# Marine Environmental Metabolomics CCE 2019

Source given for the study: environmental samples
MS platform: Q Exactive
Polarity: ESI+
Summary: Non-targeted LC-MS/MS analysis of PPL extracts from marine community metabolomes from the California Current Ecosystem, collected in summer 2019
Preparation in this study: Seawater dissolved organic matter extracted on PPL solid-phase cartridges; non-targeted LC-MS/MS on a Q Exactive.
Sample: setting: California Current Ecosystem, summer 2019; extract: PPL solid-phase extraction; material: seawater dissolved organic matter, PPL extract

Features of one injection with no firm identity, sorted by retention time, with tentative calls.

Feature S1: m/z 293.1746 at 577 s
81.070 7 C6H9+
107.086 8 C8H11+
111.044 7 C6H7O2+
119.086 8 C9H11+
121.101 10 C9H13+
133.101 8 C10H13+
145.101 10 C11H13+
149.097 8 C10H13O+
153.055 13 C8H9O3+
159.117 7 C12H15+
163.112 7 C11H15O+
173.096 8 C12H13O+
181.050 25 C9H9O4+
187.150 7 C14H19+
191.107 27 C12H15O2+
209.117 70 C12H17O3+ (loss of C5H8O)
215.143 7 C15H19O+ (loss of C2H6O3)
219.100 12
229.159 8 C16H21O+ (loss of CH2O2 + H2O)
233.116 7
233.154 8 C15H21O2+ (loss of C2H4O2)
237.112 100 C13H17O4+ (loss of C4H8)
247.170 11 C16H23O2+ (loss of CH2O2)
248.201 7
265.181 10 C16H25O3+ (loss of CO)
275.165 20 C17H23O3+ (loss of H2O)
275.200 9
293.175 18 C17H25O4+ (precursor)
Interpretation: C17H25O4+; most likely C17H24O4 as [M+H]+. No structure assigned.

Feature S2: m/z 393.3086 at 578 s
95.086 2 C7H11+
107.086 2
109.102 2
119.086 2
121.102 2
126.053 40 C4H9NNaO2+
145.102 2
157.101 2
173.096 2
268.264 21 C17H34NO+
290.246 40 C17H33NNaO+
335.303 54
393.309 100 C21H42N2NaO3+ (precursor)
Interpretation: Best ion formula, uncertain: C21H42N2NaO3+. Class: Carboxylic acids and derivatives.

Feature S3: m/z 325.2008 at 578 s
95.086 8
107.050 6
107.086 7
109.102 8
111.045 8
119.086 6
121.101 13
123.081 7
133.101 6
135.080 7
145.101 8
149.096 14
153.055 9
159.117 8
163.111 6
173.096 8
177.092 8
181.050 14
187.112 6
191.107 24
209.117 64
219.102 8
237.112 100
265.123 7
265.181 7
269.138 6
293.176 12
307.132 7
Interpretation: C18H29O5+; most likely C18H28O5 as [M+H]+. No structure assigned.

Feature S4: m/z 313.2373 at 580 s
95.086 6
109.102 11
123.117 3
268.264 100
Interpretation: C18H33O4+; most likely C18H32O4 as [M+H]+. No structure assigned. Much of the strong signal is not assigned to this ion.

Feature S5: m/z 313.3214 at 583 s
95.086 4 C7H11+
107.086 3
109.102 4 C8H13+
267.175 3
268.264 100 C17H34NO+ (loss of C2H7N)
295.170 4
313.322 57 C19H41N2O+ (precursor)
Interpretation: Tentatively N-[3-(dimethylamino)propyl]tetradecanamide, CCCCCCCCCCCCCC(=O)NCCCN(C)C or a related isomer (C19H40N2O, [M+H]+). Class: Fatty Acyls.
Possible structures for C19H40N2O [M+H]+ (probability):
  N-[3-(dimethylamino)propyl]tetradecanamide, CCCCCCCCCCCCCC(=O)NCCCN(C)C (62%)
  not listed (38%)

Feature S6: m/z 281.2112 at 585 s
81.071 30 C6H9+
85.102 26 C6H13+
93.070 20 C7H9+
95.086 39 C7H11+
105.070 23 C8H9+
107.086 28 C8H11+
109.102 28 C8H13+
113.096 20 C7H13O+
115.039 25 C5H7O3+
119.086 33 C9H11+
121.102 31 C9H13+
123.081 22 C8H11O+
133.101 44 C10H13+
137.096 58 C9H13O+
147.117 19 C11H15+
149.096 19 C10H13O+
157.102 20
161.096 23
163.039 63
165.091 37 C10H13O2+
175.112 23
179.107 94 C11H15O2+
203.144 19 C14H19O+ (loss of C3H10O2)
207.102 28
221.133 20
221.153 100
263.165 50
281.211 34 C17H29O3+ (precursor)
Interpretation: Best ion formula, uncertain: C17H29O3+.

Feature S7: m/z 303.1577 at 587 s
81.071 20 C6H9+
95.086 30 C7H11+
107.086 20 C8H11+
109.065 20 C7H9O+
109.102 22 C8H13+
119.086 24 C9H11+
121.101 18 C9H13+
133.101 26 C10H13+
159.117 24 C12H15+
171.117 22 C13H15+
173.133 20 C13H17+
175.112 18 C12H15O+
183.117 22 C14H15+
185.133 20 C14H17+
187.112 20 C13H15O+
197.133 27 C15H17+
199.149 20 C15H19+
201.091 20 C13H13O2+
201.127 25 C14H17O+
229.122 25 C15H17O2+ (loss of C3H6O2)
243.138 45 C16H19O2+ (loss of C2H4O2)
243.174 18
257.155 20 C17H21O2+ (loss of CH2O2)
257.190 35
271.134 29 C17H19O3+ (loss of CH4O)
285.150 23 C18H21O3+ (loss of H2O)
285.185 69
303.159 100 C18H23O4+ (precursor)
Interpretation: Ion formula C18H23O4+; adduct and structure open.

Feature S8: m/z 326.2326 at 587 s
93.070 6 C7H9+
95.086 8 C7H11+
107.086 4 C8H11+
109.102 5 C8H13+
111.081 14 C7H11O+
119.086 9 C9H11+
123.081 15 C8H11O+
125.097 4 C8H13O+
127.076 5 C7H11O2+
133.101 5 C10H13+
137.096 7 C9H13O+
139.076 6 C8H11O2+
141.091 4 C8H13O2+
149.060 4
151.039 6 C8H7O3+
153.055 5 C8H9O3+
161.096 4 C11H13O+
165.091 100 C10H13O2+
167.034 7 C8H7O4+
177.055 6 C10H9O3+
179.107 33 C11H15O2+
195.138 4
196.142 9
207.102 50
225.112 9 C12H17O4+
263.165 9 C16H23O3+ (loss of C2H9NO)
291.159 9
309.170 18
Interpretation: C18H32NO4+; most likely C18H28O4 as [M+NH4]+. No structure assigned.

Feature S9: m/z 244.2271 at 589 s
81.071 12 C6H9+
83.086 10 C6H11+
85.102 17 C6H13+
95.086 32 C7H11+
109.102 19 C8H13+
123.117 7 C9H15+
183.174 8 C12H23O+ (loss of C2H7NO)
187.099 17
191.180 4
212.144 3
214.123 17
226.217 25 C14H28NO+ (loss of H2O)
227.201 100 C14H27O2+ (loss of NH3)
229.146 17
244.226 74 C14H30NO2+ (precursor)
Interpretation: Tentatively N-lauroylethanolamine, CCCCCCCCCCCC(=O)NCCO or a related isomer (C14H29NO2, [M+H]+). Class: Organonitrogen compounds.
Possible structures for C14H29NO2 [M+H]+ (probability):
  N-lauroylethanolamine, CCCCCCCCCCCC(=O)NCCO (50%)
  N-(3-hydroxypropyl)undecanamide, CCCCCCCCCCC(=O)NCCCO (11%)
  2-aminoethyl dodecanoate, CCCCCCCCCCCC(=O)OCCN (5%)
  not listed (34%)

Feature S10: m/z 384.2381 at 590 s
81.071 12 C6H9+
95.086 10 C7H11+
107.086 13 C8H11+
109.102 10 C8H13+
123.117 15 C9H15+
133.101 15 C10H13+
137.060 15 C8H9O2+
139.075 19 C8H11O2+
151.112 48 C10H15O+
161.096 12 C11H13O+
167.070 34 C9H11O3+
177.091 25 C11H13O2+
179.107 31 C11H15O2+
195.101 21
219.103 9
229.159 11
237.112 65 C13H17O4+
243.174 12
257.154 12 C17H21O2+
271.170 22 C18H23O2+
275.164 20
289.180 18 C18H25O3+ (loss of C2H9NO3)
299.164 39
307.190 15
317.175 100
335.185 77
349.201 23
367.217 15
Interpretation: C20H34NO6+; most likely C20H30O6 as [M+NH4]+. No structure assigned.

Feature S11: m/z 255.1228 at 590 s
87.045 10 C4H7O2+
95.086 12 C7H11+
107.086 9 C8H11+
109.102 8 C8H13+
111.045 6 C6H7O2+
115.039 63 C5H7O3+
119.086 6 C9H11+
121.102 8 C9H13+
123.081 17 C8H11O+
133.101 8 C10H13+
137.096 8 C9H13O+
139.039 10 C7H7O3+
149.096 15 C10H13O+
149.133 7 C11H17+
151.112 12 C10H15O+
159.081 11 C11H11O+ (loss of C2H8O4)
167.034 43 C8H7O4+ (loss of C5H12O)
171.117 13
177.091 28 C11H13O2+ (loss of C2H6O3)
179.107 8 C11H15O2+ (loss of C2H4O3)
195.102 46 C11H15O3+ (loss of C2H4O2)
195.117 8
205.086 17 C12H13O3+ (loss of CH6O2)
209.134 6
213.127 14
223.096 100 C12H15O4+ (loss of CH4O)
237.112 7 C13H17O4+ (loss of H2O)
237.186 8
Interpretation: C13H19O5+; most likely C13H18O5 as [M+H]+. No structure assigned.

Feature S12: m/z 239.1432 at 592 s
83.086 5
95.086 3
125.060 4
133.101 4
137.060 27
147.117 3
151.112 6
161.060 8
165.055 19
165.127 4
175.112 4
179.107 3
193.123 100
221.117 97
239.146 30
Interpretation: Best ion formula, uncertain: C17H19O+. This scan alone may not settle the call. Much of the strong signal is not assigned to this ion.

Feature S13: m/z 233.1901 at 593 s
91.055 2
93.070 2
105.070 2 C8H9+
107.086 2
111.045 8
117.070 2 C9H9+
119.086 2 C9H11+
121.065 22 C8H9O+
129.055 2
131.086 4 C10H11+
133.101 3 C10H13+
145.101 4 C11H13+ (loss of C5H12O)
149.096 4 C10H13O+ (loss of C6H12)
159.117 4 C12H15+ (loss of C4H10O)
161.096 2 C11H13O+ (loss of C5H12)
173.096 4
173.133 7 C13H17+ (loss of C3H8O)
175.112 4 C12H15O+ (loss of C4H10)
177.091 2
177.128 46 C12H17O+ (loss of C4H8)
187.112 1
187.148 4 C14H19+ (loss of C2H6O)
191.106 3
205.123 1
205.159 2 C14H21O+ (loss of C2H4)
215.144 5
217.159 11 C15H21O+ (loss of CH4)
233.190 100 C16H25O+ (precursor)
Interpretation: C16H25O+; most likely C16H24O as [M+H]+. No structure assigned.

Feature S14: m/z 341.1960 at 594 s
85.029 6 C4H5O2+
113.024 9 C5H5O3+
141.066 5
141.091 3
142.050 3
145.050 5 C6H9O4+
151.039 7 C8H7O3+
179.107 4
197.154 14 C12H21O2+
207.102 100 C12H15O3+
211.096 3
235.097 44
253.107 68 C13H17O5+ (loss of C5H12O)
267.120 23
285.133 9
309.147 3
Interpretation: C18H29O6+; most likely C18H28O6 as [M+H]+. No structure assigned.

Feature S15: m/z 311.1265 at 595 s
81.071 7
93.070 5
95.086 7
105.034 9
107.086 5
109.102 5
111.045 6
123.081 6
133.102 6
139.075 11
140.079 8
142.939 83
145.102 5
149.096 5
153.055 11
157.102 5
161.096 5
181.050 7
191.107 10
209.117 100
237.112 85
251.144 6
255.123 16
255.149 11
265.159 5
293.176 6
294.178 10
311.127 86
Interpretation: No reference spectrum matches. Formula: undetermined. Fragments with one fitting formula: 133.102 C10H13+, 123.081 C8H11O+, 111.045 C6H7O2+, 109.102 C8H13+, 95.086 C7H11+.

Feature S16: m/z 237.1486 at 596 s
81.071 3 C6H9+
83.086 3 C6H11+
93.071 3 C7H9+
95.086 4 C7H11+
107.086 6 C8H11+
109.065 3 C7H9O+
109.101 3 C8H13+
119.086 5 C9H11+
121.101 5 C9H13+
123.081 6 C8H11O+
127.076 13 C7H11O2+
131.086 3 C10H11+
133.101 4 C10H13+
135.081 11 C9H11O+
137.097 3 C9H13O+
149.096 5 C10H13O+ (loss of C4H8O2)
153.091 40 C9H13O2+ (loss of C5H8O)
161.133 4 C12H17+ (loss of C2H4O3)
163.076 5 C10H11O2+ (loss of C4H10O)
173.133 14 C13H17+ (loss of CH2O2 + H2O)
175.148 11 C13H19+ (loss of CH2O3)
191.143 9 C13H19O+ (loss of CH2O2)
201.128 3 C14H17O+ (loss of 2 H2O)
201.164 3
209.154 20 C13H21O2+ (loss of CO)
219.138 28 C14H19O2+ (loss of H2O)
219.170 3
237.149 100 C14H21O3+ (precursor)
Interpretation: C14H21O3+; most likely C14H20O3 as [M+H]+. No structure assigned.

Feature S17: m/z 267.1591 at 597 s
81.071 4 C6H9+
95.086 6 C7H11+
105.034 9 C7H5O+
109.065 6 C7H9O+
109.102 4 C8H13+
123.081 4 C8H11O+
123.117 4 C9H15+
137.133 5 C10H17+
141.091 3
149.060 23 C9H9O2+
165.128 5 C11H17O+
169.086 3
179.143 100 C12H19O+ (loss of C3H4O3)
193.086 26 C11H13O3+ (loss of C4H10O)
235.097 15
235.133 3
239.164 15
267.158 35 C15H23O4+ (precursor)
Interpretation: C15H23O4+; most likely C15H22O4 as [M+H]+. No structure assigned. Class: Benzene and substituted derivatives.
Possible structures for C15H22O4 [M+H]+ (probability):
  2-(2-butoxyethoxy)ethyl benzoate, CCCCOCCOCCOC(=O)c1ccccc1 (26%)
  not listed (74%)

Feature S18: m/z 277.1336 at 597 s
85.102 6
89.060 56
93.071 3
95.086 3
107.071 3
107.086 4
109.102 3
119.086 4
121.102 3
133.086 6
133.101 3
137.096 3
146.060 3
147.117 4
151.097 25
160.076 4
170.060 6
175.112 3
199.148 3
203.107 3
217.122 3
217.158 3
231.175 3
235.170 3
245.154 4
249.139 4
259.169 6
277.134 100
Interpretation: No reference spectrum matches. Formula: undetermined. Fragments with one fitting formula: 147.117 C11H15+, 146.060 C9H8NO+, 133.101 C10H13+, 133.086 C6H13O3+, 121.102 C9H13+, 107.086 C8H11+, 107.071 C4H11O3+, 95.086 C7H11+, 89.060 C4H9O2+, 85.102 C6H13+. Often a marker: 89.060 (polyethylene glycol unit); isomers are possible.

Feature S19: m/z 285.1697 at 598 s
79.055 9 C6H7+
81.071 32 C6H9+
85.065 10 C5H9O+
95.086 12 C7H11+
105.034 14 C7H5O+
105.071 9 C8H9+
106.037 14
107.086 10 C8H11+
109.065 46 C7H9O+
111.081 10 C7H11O+
119.086 9 C9H11+
121.102 9 C9H13+
123.081 9 C8H11O+
141.091 31 C8H13O2+
149.060 81 C9H9O2+
150.063 100
167.107 19 C10H15O2+
169.086 92 C9H13O3+
171.117 8 C13H15+
179.143 26 C12H19O+
183.117 29 C14H15+
189.164 9
197.081 8 C10H13O4+ (loss of C5H12O)
197.133 12
211.133 11 C12H19O3+ (loss of C3H6O2)
225.128 18
227.108 8
267.161 18 C15H23O4+ (loss of H2O)
Interpretation: C15H25O5+; most likely C15H24O5 as [M+H]+. No structure assigned.
